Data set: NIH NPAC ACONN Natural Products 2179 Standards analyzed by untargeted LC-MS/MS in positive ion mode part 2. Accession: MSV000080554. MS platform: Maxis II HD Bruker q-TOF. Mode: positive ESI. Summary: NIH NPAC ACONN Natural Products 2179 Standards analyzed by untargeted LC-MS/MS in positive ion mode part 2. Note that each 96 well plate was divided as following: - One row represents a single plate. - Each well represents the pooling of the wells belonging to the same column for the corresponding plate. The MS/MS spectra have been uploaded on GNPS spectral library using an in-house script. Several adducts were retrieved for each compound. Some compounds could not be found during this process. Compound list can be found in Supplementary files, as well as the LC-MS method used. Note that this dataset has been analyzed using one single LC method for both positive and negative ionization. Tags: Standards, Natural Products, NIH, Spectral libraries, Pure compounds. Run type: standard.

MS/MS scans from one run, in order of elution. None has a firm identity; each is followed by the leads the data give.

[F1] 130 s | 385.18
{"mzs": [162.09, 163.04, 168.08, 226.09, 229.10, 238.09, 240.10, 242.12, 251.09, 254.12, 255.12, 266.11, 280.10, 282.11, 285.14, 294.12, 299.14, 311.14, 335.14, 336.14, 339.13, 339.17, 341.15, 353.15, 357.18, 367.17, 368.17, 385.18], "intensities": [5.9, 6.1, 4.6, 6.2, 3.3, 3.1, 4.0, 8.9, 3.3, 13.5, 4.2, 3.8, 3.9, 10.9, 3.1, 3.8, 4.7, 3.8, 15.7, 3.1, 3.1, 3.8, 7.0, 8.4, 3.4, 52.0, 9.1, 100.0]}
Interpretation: Best ion formula, uncertain: C21H25N2O5+.

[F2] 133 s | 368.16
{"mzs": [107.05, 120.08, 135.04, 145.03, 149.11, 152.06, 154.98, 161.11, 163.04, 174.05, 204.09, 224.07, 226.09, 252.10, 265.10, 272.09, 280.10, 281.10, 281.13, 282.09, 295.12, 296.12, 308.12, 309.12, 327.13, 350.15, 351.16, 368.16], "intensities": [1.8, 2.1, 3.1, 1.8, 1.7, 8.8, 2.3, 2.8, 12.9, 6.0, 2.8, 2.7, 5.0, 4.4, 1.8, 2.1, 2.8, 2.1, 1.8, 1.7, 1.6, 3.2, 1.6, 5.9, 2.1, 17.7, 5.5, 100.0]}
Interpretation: Best ion formula, uncertain: C20H22N3O4+.

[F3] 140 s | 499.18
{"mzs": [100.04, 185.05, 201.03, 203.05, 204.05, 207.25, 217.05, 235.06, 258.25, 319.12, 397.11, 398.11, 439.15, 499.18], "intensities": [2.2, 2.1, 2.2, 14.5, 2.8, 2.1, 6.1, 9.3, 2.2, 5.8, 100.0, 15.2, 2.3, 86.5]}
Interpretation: Likely Kanokoside A, CC(C)CC(=O)OC1OC=C(COC2OC(CO)C(O)C(O)C2O)C2C3OC3C(O)(CO)C12 or a close isomer (C21H32O12, [M+Na]+).

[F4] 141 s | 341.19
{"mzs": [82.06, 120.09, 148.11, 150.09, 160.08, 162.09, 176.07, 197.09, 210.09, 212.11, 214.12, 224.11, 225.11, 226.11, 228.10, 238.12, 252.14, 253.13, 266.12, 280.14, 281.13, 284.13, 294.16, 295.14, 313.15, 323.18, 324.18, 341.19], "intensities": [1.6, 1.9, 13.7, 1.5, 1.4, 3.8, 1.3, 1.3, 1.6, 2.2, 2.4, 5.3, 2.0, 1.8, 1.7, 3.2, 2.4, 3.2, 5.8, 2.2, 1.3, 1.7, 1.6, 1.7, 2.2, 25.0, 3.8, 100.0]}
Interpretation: Best ion formula, uncertain: C20H25N2O3+.
Possible structures for C20H24N2O3 [M+H]+ (probability): 3-hydroxyquinidine, C=CC1(O)CN2CCC1CC2C(O)c1ccnc2ccc(OC)cc12 (0.37); none of these (0.63)

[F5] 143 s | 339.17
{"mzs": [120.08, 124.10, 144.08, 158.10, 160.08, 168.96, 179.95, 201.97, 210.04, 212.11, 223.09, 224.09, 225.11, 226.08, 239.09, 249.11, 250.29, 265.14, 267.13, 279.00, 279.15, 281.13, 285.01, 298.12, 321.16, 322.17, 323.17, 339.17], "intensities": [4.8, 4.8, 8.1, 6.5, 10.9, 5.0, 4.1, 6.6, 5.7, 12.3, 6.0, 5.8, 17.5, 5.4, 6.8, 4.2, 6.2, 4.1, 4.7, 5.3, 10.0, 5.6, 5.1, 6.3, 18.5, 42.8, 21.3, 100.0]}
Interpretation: Tentatively COc1ccc2c(c1)N1C(=O)CC34C=CC[N+]5([O-])CCC2C(CC3)C145 or a related isomer (C20H22N2O3, [M+H]+).
Possible structures for C20H22N2O3 [M+H]+ (probability): COc1ccc2c(c1)N1C(=O)CC34C=CC[N+]5([O-])CCC2C(CC3)C145 (0.43); none of these (0.57)

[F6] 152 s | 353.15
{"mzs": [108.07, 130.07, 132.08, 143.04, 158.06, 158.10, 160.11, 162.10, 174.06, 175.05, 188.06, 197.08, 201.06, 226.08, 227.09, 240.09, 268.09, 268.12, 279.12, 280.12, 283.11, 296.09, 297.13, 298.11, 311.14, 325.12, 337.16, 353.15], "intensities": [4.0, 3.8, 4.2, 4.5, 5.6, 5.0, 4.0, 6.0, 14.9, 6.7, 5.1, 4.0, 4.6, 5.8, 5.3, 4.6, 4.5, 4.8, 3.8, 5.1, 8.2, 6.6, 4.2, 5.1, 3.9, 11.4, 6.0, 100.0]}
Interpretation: C20H21N2O4+; most likely C20H20N2O4 as [M+H]+. No structure assigned.
Possible structures for C20H20N2O4 [M+H]+ (probability): CCc1cc(-c2[nH]nc(C)c2-c2ccc3c(c2)OCCO3)c(O)cc1O (0.47); none of these (0.53)

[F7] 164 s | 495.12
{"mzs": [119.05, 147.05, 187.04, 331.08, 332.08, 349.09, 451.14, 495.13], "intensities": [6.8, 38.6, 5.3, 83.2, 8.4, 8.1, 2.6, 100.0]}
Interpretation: Likely O=C(C=Cc1ccc(O)cc1)OCC1OC(OC(=O)C=Cc2ccc(O)cc2)C(O)C(O)C1O or a close isomer (C24H24O10, [M+Na]+). Likely class: Cinnamic acids and derivatives.
Possible structures for C24H24O10 [M+Na]+ (probability): O=C(C=Cc1ccc(O)cc1)OC1OC(CO)C(O)C(OC(=O)C=Cc2ccc(O)cc2)C1O (in silico) (0.09); O=C(C=Cc1ccc(O)cc1)OC1OC(CO)C(O)C(O)C1OC(=O)C=Cc1ccc(O)cc1 (in silico) (0.08); O=C(C=Cc1ccc(O)cc1)OCC1OC(OC(=O)C=Cc2ccc(O)cc2)C(O)C(O)C1O (0.08); O=C(C=Cc1ccc(O)cc1)OC1OC(CO)C(OC(=O)C=Cc2ccc(O)cc2)C(O)C1O (0.08); O=CC(OC(=O)C=Cc1ccc(O)cc1)C(OC(=O)C=Cc1ccc(O)cc1)C(O)C(O)CO (0.04); none of these (0.63)

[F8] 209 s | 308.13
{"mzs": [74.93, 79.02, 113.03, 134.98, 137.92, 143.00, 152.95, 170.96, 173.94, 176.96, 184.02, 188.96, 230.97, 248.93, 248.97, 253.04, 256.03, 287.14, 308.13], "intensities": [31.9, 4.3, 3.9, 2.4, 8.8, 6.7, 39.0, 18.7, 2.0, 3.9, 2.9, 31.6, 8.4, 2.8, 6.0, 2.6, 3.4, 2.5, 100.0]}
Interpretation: Ion formula C17H19NNaO3+; adduct and structure open. Another ion of the same compound would help confirm this.

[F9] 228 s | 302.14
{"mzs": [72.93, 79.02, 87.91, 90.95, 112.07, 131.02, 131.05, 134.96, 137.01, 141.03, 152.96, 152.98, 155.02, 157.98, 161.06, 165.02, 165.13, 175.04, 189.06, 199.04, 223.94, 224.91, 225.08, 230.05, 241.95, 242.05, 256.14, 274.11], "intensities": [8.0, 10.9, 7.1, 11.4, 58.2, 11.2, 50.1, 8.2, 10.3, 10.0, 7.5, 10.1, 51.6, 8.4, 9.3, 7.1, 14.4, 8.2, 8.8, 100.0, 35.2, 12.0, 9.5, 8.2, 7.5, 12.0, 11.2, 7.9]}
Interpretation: Best ion formula, uncertain: C17H20NO4+.
